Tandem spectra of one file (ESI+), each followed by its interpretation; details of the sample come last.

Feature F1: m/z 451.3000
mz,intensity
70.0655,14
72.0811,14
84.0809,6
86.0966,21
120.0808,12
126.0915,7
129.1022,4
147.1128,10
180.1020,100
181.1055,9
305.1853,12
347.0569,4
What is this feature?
Small ions: 147.1128 C6H15N2O2+, 120.0808 C8H10N+, 86.0966 C5H12N+, 72.0811 C4H10N+, 70.0655 C4H8N+. Formula candidates: C21H43N2O8+ (score 0.09, explains 88%). Observed at 2.6 min.

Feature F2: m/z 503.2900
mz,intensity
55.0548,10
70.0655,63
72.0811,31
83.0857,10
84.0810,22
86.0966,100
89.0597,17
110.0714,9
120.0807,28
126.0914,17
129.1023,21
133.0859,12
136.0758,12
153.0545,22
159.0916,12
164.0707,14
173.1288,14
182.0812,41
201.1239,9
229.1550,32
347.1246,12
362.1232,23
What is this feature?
Small ions: 120.0807 C8H10N+, 86.0966 C5H12N+, 84.0810 C5H10N+, 72.0811 C4H10N+, 70.0655 C4H8N+. Observed at 2.5 min.

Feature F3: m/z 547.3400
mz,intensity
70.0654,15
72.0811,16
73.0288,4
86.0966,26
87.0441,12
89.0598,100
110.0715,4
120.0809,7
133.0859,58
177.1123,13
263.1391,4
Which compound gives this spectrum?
Small ions: 89.0598 C4H9O2+, 87.0441 C4H7O2+, 86.0966 C5H12N+, 72.0811 C4H10N+, 70.0654 C4H8N+. Formula candidates: C30H47N2O7+ (score 0.10, explains 91%). Observed at 2.5 min.

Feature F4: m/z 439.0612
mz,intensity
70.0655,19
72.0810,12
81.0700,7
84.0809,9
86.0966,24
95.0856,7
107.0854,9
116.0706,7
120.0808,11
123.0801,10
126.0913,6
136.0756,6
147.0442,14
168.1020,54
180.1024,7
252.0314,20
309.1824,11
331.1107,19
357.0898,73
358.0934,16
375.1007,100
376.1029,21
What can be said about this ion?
Small ions: 120.0808 C8H10N+, 86.0966 C5H12N+, 84.0809 C5H10N+, 72.0810 C4H10N+, 70.0655 C4H8N+. Observed at 2.7 min.

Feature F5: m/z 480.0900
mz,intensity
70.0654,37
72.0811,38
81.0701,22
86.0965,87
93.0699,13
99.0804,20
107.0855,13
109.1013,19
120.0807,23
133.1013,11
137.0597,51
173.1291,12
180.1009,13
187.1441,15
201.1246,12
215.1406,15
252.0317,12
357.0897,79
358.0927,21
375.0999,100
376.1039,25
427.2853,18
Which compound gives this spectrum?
Small ions: 120.0807 C8H10N+, 86.0965 C5H12N+, 81.0701 C6H9+, 72.0811 C4H10N+, 70.0654 C4H8N+. Observed at 2.7 min.

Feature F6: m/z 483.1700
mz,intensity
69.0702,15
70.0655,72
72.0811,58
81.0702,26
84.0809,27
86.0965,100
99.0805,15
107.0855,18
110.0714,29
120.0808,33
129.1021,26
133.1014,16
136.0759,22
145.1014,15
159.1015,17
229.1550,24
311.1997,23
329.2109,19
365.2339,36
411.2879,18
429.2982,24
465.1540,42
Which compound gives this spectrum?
Small ions: 120.0808 C8H10N+, 86.0965 C5H12N+, 84.0809 C5H10N+, 72.0811 C4H10N+, 70.0655 C4H8N+. Observed at 2.6 min.

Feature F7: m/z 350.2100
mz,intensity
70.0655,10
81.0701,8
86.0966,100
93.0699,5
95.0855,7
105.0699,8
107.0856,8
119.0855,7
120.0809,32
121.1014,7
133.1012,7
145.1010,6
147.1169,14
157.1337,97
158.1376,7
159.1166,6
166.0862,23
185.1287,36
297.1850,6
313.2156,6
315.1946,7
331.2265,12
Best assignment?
Ion C18H28N3O4+, likely [M+H]+ of C18H27N3O4; structure open. Likely class: Polypeptides. Observed at 2.6 min.
Possible structures for C18H27N3O4 [M+H]+ (probability): Ala-Ile-Phe, CCC(C)C(NC(=O)C(C)N)C(=O)NC(Cc1ccccc1)C(=O)O, p=8%; Leu-Ala-Phe, CC(C)CC(N)C(=O)NC(C)C(=O)NC(Cc1ccccc1)C(=O)O, p=5%; none of these, p=87%

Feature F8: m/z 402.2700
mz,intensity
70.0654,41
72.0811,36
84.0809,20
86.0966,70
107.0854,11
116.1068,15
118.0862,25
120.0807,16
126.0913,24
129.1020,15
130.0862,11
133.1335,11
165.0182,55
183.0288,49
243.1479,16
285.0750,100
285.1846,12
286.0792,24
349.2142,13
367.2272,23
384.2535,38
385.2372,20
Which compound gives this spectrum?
Small ions: 118.0862 C5H12NO2+, 86.0966 C5H12N+, 84.0809 C5H10N+, 72.0811 C4H10N+, 70.0654 C4H8N+. Observed at 2.7 min.

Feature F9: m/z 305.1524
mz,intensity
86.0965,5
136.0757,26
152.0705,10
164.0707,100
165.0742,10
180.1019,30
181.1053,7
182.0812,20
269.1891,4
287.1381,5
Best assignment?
Small ions: 86.0965 C5H12N+. Formula candidates: C13H25N2O4S+ (score 0.71, explains 81%). If right, neutral C13H24N2O4S, [M+H]+. Observed at 2.5 min.

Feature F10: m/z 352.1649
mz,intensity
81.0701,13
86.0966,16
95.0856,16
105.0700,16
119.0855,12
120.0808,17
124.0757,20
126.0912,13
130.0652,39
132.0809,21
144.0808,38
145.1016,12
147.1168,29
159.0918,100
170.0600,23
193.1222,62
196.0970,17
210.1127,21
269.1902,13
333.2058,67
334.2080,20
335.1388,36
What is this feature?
Precursor loses NH3 to 335.1388. Tentatively Trp-Phe, NC(Cc1c[nH]c2ccccc12)C(=O)NC(Cc1ccccc1)C(=O)O or a related isomer (C20H21N3O3, [M+H]+). Likely class: Carboxylic acids and derivatives. Observed at 2.7 min.
Possible structures for C20H21N3O3 [M+H]+ (probability): Trp-Phe, NC(Cc1c[nH]c2ccccc12)C(=O)NC(Cc1ccccc1)C(=O)O, p=60%; H-phe-trp-oh, NC(Cc1ccccc1)C(=O)NC(Cc1c[nH]c2ccccc12)C(=O)O, p=4%; none of these, p=36%

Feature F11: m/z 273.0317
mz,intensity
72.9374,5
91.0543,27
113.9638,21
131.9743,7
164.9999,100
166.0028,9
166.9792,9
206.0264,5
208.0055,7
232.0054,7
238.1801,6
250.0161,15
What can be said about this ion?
Reads as iron adduct ion (FeC12H13N2O2+). Observed at 2.6 min.

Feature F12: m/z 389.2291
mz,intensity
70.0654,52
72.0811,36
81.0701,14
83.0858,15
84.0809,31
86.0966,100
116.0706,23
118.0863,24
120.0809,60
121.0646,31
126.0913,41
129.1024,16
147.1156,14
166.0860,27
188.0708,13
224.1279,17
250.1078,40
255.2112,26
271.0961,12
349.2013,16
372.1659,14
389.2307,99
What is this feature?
Small ions: 120.0809 C8H10N+, 86.0966 C5H12N+, 84.0809 C5H10N+, 72.0811 C4H10N+, 70.0654 C4H8N+. Observed at 2.5 min.

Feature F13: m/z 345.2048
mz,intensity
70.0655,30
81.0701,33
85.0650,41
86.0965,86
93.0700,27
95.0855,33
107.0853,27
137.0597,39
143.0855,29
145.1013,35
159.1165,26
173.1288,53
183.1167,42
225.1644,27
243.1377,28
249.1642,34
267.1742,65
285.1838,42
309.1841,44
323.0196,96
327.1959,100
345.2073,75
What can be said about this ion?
Precursor loses H2O to 327.1959, 2 H2O to 309.1841, C2H4O2 to 285.1838. Small ions: 145.1013 C11H13+, 95.0855 C7H11+, 86.0965 C5H12N+, 81.0701 C6H9+, 70.0655 C4H8N+. Observed at 2.7 min.

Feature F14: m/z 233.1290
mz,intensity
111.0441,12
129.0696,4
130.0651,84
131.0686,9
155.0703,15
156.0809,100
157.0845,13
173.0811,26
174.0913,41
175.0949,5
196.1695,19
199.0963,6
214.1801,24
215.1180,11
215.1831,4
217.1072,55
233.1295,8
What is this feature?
Precursor loses H2O to 215.1180. Best ion formula, uncertain: C13H17N2O2+. Observed at 2.4 min.
Possible structures for C13H16N2O2 [M+H]+ (probability): N-acetyl-l-tryptophanol, CC(=O)NC(CO)Cc1c[nH]c2ccccc12, p=26%; none of these, p=74%

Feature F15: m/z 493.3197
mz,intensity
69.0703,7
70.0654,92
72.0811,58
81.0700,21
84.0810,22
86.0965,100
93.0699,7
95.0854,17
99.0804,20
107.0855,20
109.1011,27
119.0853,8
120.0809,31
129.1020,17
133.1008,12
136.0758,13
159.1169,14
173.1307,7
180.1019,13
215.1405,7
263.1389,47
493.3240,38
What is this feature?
Small ions: 120.0809 C8H10N+, 109.1011 C8H13+, 86.0965 C5H12N+, 72.0811 C4H10N+, 70.0654 C4H8N+. Observed at 2.7 min.

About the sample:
Species: Rattus norvegicus
Instrument: Q Exactive
Sample metadata: material: feces
Data set: ONR RatStudy
Accession: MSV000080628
